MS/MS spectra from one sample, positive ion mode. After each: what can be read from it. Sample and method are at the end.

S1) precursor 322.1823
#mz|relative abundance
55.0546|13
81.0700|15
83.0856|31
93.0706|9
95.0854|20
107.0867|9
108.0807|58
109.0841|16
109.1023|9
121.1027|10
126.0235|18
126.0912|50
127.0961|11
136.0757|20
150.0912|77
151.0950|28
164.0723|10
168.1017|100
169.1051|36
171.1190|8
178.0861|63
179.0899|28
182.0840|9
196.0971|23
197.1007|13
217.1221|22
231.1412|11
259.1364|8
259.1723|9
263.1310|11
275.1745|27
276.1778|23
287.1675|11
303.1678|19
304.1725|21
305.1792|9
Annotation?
Losses from the precursor: H2O to 304.1725, CH2O2 to 276.1778. Candidate ion formulas, none certain: C18H28NO2S+ (75% of fragment height). Top candidate: [M+H]+ of C18H27NO2S. Under C18H28NO2S+: assigned ions: 304.1725 C18H26NOS+, 276.1778 C17H26NS+, 231.1412 C12H23O2S+, 217.1221 C14H17O2+, 178.0861 C10H12NO2+, 168.1017 C9H14NO2+, 150.0912 C9H12NO+, 136.0757 C8H10NO+, 126.0912 C7H12NO+, 108.0807 C7H10N+, 95.0854 C7H11+, 93.0706 C7H9+, 83.0856 C6H11+, 81.0700 C6H9+, 55.0546 C4H7+. tR 193 s.

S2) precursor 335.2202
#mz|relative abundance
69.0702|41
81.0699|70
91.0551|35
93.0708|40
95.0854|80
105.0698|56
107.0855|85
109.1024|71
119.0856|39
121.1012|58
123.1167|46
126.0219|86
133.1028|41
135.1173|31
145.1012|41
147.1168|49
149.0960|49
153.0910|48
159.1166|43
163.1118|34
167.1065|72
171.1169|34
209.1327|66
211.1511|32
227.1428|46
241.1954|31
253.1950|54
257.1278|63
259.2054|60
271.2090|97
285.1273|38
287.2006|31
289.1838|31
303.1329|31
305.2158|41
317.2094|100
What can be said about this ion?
Likely formula C20H30O4 ([M+H]+, ion C20H31O4+). Estimated probability 0.79. tR 197 s.
Peaks:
317.2094: C20H29O3+ (loss of H2O)
287.2006: C19H27O2+ (loss of CH4O2)
259.2054: C18H27O+ (loss of C2H4O3)
253.1950: C19H25+ (loss of CH6O4)
241.1954: C18H25+ (loss of C2H6O4)
171.1169: C13H15+
167.1065: C10H15O2+
163.1118: C11H15O+
159.1166: C12H15+
153.0910: C9H13O2+
149.0960: C10H13O+
147.1168: C11H15+
145.1012: C11H13+
135.1173: C10H15+
123.1167: C9H15+
121.1012: C9H13+
119.0856: C9H11+
107.0855: C8H11+
105.0698: C8H9+
95.0854: C7H11+
93.0708: C7H9+
91.0551: C7H7+
81.0699: C6H9+
69.0702: C5H9+

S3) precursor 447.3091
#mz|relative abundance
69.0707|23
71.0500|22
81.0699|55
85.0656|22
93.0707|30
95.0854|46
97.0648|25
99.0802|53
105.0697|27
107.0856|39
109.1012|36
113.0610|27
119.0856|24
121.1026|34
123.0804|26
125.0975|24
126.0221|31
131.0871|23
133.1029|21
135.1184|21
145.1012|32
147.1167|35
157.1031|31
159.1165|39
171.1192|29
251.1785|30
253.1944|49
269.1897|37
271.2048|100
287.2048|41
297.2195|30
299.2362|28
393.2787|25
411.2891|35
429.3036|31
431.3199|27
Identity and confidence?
Losses from the precursor: 2 H2O to 411.2891, 3 H2O to 393.2787. By mass alone: 159.1165 C12H15+, 147.1167 C11H15+, 145.1012 C11H13+, 119.0856 C9H11+, 109.1012 C8H13+, 107.0856 C8H11+, 105.0697 C8H9+, 95.0854 C7H11+, 93.0707 C7H9+, 85.0656 C5H9O+, 81.0699 C6H9+, 71.0500 C4H7O+, 69.0707 C5H9+. tR 193 s.

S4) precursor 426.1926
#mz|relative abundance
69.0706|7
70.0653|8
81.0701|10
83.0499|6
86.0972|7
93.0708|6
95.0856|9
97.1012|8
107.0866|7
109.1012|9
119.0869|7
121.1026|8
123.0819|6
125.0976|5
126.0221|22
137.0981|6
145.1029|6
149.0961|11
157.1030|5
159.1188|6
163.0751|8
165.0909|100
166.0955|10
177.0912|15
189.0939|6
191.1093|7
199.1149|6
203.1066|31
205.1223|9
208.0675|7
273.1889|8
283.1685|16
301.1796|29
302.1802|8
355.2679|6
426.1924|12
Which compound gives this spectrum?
Likely formula C21H31NO6S ([M+H]+, ion C21H32NO6S+). Estimated probability 0.80. tR 196 s.
Peaks:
426.1924: C21H32NO6S+ precursor
301.1796: C19H25O3+
283.1685: C19H23O2+
273.1889: C15H29O2S+
205.1223: C13H17O2+
203.1066: C13H15O2+
199.1149: C11H19OS+
191.1093: C9H19O2S+
189.0939: C9H17O2S+
177.0912: C11H13O2+
165.0909: C10H13O2+
163.0751: C10H11O2+
149.0961: C10H13O+
126.0221: C2H8NO3S+
109.1012: C8H13+
97.1012: C7H13+
95.0856: C7H11+
93.0708: C7H9+
86.0972: C5H12N+
83.0499: C5H7O+
81.0701: C6H9+
70.0653: C4H8N+
69.0706: C5H9+

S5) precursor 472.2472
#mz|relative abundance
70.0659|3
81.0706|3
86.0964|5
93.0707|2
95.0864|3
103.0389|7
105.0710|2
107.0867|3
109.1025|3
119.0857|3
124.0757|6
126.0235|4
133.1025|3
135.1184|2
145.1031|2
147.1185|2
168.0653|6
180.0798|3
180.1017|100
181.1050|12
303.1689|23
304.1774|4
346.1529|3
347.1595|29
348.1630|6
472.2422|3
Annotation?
By mass alone: 103.0389 C4H7O3+, 86.0964 C5H12N+. tR 198 s.

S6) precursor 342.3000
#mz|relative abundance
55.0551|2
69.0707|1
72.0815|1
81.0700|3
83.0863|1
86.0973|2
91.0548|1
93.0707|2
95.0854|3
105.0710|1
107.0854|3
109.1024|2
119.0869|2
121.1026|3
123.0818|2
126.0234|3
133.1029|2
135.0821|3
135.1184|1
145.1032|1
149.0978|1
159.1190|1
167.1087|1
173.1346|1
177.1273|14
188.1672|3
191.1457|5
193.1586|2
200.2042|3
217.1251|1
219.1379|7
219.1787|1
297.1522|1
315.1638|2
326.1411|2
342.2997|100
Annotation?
Composition C20H40NO3+; not identified further. A better scan would help confirm this. tR 199 s.

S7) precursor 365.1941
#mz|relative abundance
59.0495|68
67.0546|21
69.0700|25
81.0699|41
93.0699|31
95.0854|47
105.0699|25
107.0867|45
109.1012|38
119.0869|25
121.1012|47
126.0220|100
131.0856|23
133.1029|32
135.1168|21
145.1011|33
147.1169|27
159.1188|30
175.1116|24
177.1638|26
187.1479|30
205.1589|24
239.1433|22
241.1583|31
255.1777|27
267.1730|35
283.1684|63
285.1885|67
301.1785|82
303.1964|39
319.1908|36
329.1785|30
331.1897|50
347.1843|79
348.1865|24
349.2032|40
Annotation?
Likely formula C20H28O6 ([M+H]+, ion C20H29O6+). Estimated probability 0.87. tR 195 s.
Peaks:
347.1843: C20H27O5+ (loss of H2O)
319.1908: C19H27O4+ (loss of CH2O2)
303.1964: C19H27O3+ (loss of CH2O3)
301.1785: C19H25O3+ (loss of CH2O2 + H2O)
283.1684: C19H23O2+ (loss of CH6O4)
267.1730: C19H23O+ (loss of CH6O5)
241.1583: C17H21O+
239.1433: C17H19O+
205.1589: C14H21O+
187.1479: C14H19+
177.1638: C13H21+
175.1116: C12H15O+
147.1169: C11H15+
145.1011: C11H13+
135.1168: C10H15+
131.0856: C10H11+
121.1012: C9H13+
109.1012: C8H13+
105.0699: C8H9+
95.0854: C7H11+
93.0699: C7H9+
81.0699: C6H9+
69.0700: C5H9+
67.0546: C5H7+
59.0495: C3H7O+

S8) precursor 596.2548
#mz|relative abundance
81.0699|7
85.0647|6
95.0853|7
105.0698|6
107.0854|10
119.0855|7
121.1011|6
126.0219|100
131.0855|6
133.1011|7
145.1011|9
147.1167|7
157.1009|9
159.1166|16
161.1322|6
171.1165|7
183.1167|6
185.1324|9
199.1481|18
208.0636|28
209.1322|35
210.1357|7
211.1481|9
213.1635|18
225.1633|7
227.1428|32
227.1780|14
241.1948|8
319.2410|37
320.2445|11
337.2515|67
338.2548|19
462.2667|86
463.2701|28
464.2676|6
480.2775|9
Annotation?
Tentatively 3-Sulfocholyltaurine, CC(CCC(=O)NCCS(=O)(=O)O)C1CCC2C3C(O)CC4CC(OS(=O)(=O)O)CCC4(C)C3CC(O)C12C or a related isomer (C26H45NO10S2, [M+H]+). Likely class: Steroids and steroid derivatives. Estimated probability 0.52. tR 198 s.
Candidates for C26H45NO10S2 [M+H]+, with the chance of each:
3-Sulfocholyltaurine, CC(CCC(=O)NCCS(=O)(=O)O)C1CCC2C3C(O)CC4CC(OS(=O)(=O)O)CCC4(C)C3CC(O)C12C, p=0.40
CC(CCC(=O)NCCS(=O)(=O)O)C1CCC2C3C(OS(=O)(=O)O)CC4CC(O)CCC4(C)C3CC(O)C12C, p=0.13
CC(CCC(=O)NCCS(=O)(=O)O)C1CCC2C3C(OS(=O)(=O)O)C(O)C4CC(O)CCC4(C)C3CCC12C, p=0.06
something else, p=0.41
Peaks:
480.2775: C22H42NO10+
464.2676: C22H42NO7S+
462.2667: C22H40NO9+
337.2515: C24H33O+
319.2410: C24H31+
241.1948: C18H25+
227.1780: C17H23+
227.1428: C16H19O+
225.1633: C17H21+
213.1635: C16H21+
211.1481: C16H19+
209.1322: C16H17+
208.0636: C7H14NO4S+
199.1481: C15H19+
185.1324: C14H17+
183.1167: C14H15+
171.1165: C13H15+
161.1322: C12H17+
159.1166: C12H15+
157.1009: C12H13+
147.1167: C11H15+
145.1011: C11H13+
133.1011: C10H13+
131.0855: C10H11+
126.0219: C2H8NO3S+
121.1011: C9H13+
119.0855: C9H11+
107.0854: C8H11+
105.0698: C8H9+
95.0853: C7H11+
85.0647: C5H9O+
81.0699: C6H9+

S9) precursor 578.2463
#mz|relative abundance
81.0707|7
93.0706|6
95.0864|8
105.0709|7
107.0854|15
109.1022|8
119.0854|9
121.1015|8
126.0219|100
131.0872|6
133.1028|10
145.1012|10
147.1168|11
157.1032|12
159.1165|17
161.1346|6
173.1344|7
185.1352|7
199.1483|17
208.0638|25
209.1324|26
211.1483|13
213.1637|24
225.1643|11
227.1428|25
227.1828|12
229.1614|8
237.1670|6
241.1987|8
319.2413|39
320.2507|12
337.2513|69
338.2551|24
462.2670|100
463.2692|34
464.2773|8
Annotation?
Tentatively 3-Sulfocholyltaurine, CC(CCC(=O)NCCS(=O)(=O)O)C1CCC2C3C(O)CC4CC(OS(=O)(=O)O)CCC4(C)C3CC(O)C12C or a related isomer (C26H45NO10S2, [M+H-H2O]+). Likely class: Steroids and steroid derivatives. Estimated probability 0.52. tR 194 s.
Candidates, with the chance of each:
3-Sulfocholyltaurine, CC(CCC(=O)NCCS(=O)(=O)O)C1CCC2C3C(O)CC4CC(OS(=O)(=O)O)CCC4(C)C3CC(O)C12C as [M+H-H2O]+, p=0.20
CC(CCC(=O)NCCS(=O)(=O)O)C1CCC2C3C(OS(=O)(=O)O)CC4CC(O)CCC4(C)C3CC(O)C12C as [M+H-H2O]+, p=0.07
CC(CCC(=O)NCCS(=O)(=O)O)C1CCC2C3C(O)C=C4CC(OS(=O)(=O)O)CCC4(C)C3CCC12C as [M+H]+, p=0.06
something else, p=0.67
Peaks:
462.2670: C22H40NO9+
337.2513: C24H33O+
320.2507: C24H32+•
319.2413: C24H31+
241.1987: C15H29S+
237.1670: C15H25S+
229.1614: C13H25OS+
227.1828: C14H27S+
227.1428: C16H19O+
225.1643: C17H21+
213.1637: C16H21+
211.1483: C16H19+
209.1324: C16H17+
208.0638: C7H14NO4S+
199.1483: C15H19+
185.1352: C11H21S+
159.1165: C12H15+
147.1168: C11H15+
145.1012: C11H13+
126.0219: C2H8NO3S+
121.1015: C9H13+
119.0854: C9H11+
107.0854: C8H11+
95.0864: C7H11+
93.0706: C7H9+
81.0707: C6H9+

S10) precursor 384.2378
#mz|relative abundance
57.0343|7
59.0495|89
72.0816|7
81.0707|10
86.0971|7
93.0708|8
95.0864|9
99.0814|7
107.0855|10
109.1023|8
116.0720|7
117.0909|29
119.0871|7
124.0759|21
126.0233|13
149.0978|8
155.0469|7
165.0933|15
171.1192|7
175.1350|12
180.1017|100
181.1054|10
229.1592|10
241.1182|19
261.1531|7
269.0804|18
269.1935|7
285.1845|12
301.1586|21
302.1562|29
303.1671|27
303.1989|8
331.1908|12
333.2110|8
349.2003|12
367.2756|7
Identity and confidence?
Ion formula probably C20H34NO6+. Estimated probability 0.70. tR 198 s.
Peaks:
349.2003: C20H29O5+ (loss of H2O + NH3)
331.1908: C20H27O4+ (loss of 2 H2O + NH3)
285.1845: C19H25O2+ (loss of CH9NO4)
180.1017: C10H14NO2+
175.1350: C12H17N+•
117.0909: C6H13O2+
107.0855: C8H11+
99.0814: C6H11O+
95.0864: C7H11+
93.0708: C7H9+
81.0707: C6H9+
59.0495: C3H7O+
57.0343: C3H5O+

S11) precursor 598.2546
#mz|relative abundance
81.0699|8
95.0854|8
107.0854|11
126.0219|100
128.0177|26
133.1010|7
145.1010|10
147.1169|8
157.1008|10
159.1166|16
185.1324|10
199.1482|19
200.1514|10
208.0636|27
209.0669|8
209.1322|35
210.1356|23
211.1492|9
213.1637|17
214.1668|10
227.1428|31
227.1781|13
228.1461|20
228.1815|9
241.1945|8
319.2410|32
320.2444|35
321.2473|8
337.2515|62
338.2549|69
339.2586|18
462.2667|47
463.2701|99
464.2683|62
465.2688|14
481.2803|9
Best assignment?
Likely formula C26H45NO10S2 ([M+H]+, ion C26H46NO10S2+). The selected precursor is its M+2 isotope peak. Estimated probability 0.76. tR 196 s.

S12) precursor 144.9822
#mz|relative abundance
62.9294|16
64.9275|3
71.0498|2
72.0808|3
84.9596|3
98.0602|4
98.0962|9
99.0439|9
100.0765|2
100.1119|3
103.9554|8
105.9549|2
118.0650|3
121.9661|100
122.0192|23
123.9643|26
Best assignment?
Likely inorganic or metal-containing ion. Estimated probability 0.80. tR 197 s.

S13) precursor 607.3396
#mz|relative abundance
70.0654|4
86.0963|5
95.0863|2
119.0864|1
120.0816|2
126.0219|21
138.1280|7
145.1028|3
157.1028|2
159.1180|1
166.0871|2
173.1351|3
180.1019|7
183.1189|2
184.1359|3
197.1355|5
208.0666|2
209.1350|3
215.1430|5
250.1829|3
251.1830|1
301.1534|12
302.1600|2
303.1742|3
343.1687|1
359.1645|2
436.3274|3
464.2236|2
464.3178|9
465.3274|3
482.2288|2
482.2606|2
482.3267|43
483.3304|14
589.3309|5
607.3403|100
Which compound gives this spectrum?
Losses from the precursor: H2O to 589.3309. By mass alone: 138.1280 C9H16N+, 86.0963 C5H12N+, 70.0654 C4H8N+. Candidate ion formulas, none certain: C32H51N2O7S+ (93% of fragment height). tR 201 s.

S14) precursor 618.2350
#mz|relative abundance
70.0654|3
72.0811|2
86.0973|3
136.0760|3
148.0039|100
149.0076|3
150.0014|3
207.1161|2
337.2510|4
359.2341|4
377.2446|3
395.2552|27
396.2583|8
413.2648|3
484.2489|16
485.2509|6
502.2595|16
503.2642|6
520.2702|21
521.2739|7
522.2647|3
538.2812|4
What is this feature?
Tentatively 3-Sulfocholyltaurine, CC(CCC(=O)NCCS(=O)(=O)O)C1CCC2C3C(O)CC4CC(OS(=O)(=O)O)CCC4(C)C3CC(O)C12C or a related isomer (C26H45NO10S2, [M+Na]+). Likely class: Steroids and steroid derivatives. Estimated probability 0.52. tR 201 s.
Candidates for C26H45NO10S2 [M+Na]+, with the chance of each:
3-Sulfocholyltaurine, CC(CCC(=O)NCCS(=O)(=O)O)C1CCC2C3C(O)CC4CC(OS(=O)(=O)O)CCC4(C)C3CC(O)C12C, p=0.14
CC(CCC(=O)NCCS(=O)(=O)O)C1CCC2C3C(OS(=O)(=O)O)CC4CC(O)CCC4(C)C3CC(O)C12C, p=0.09
CC(CCC(=O)NCCS(=O)(=O)O)C1CCC2C3C(OS(=O)(=O)O)C(O)C4CC(O)CCC4(C)C3CCC12C, p=0.07
something else, p=0.70
Peaks:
520.2702: C26H43NNaO6S+ (loss of H2O4S)

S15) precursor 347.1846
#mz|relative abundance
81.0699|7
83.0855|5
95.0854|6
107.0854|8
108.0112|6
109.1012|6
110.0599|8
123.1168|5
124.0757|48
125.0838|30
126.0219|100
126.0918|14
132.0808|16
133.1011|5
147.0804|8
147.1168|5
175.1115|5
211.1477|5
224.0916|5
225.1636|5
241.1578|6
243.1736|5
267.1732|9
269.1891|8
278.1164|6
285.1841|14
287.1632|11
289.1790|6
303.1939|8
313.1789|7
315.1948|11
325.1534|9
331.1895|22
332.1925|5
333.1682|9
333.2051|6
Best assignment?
Composition C20H27O5+; not identified further. A better scan would help confirm this. Some main peaks are unassigned, so the spectrum may be mixed. tR 193 s.

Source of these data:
Source: Mus musculus
Instrument: Q-Exactive
Preparation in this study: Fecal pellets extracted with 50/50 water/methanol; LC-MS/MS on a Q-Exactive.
Time: collection 6
Medium: high-fat diet
Genotype: LDLR knockout
Treatment: intermittent hypoxia (IHH)
Material: feces
Cage: 10
Latitude and longitude as deposited: 32.84 N, 117.26 W
Setting: In chamber
Extract: 50/50 water/methanol
Dose: 4 weeks
Title: Mouse Fecal Metabolites
MassIVE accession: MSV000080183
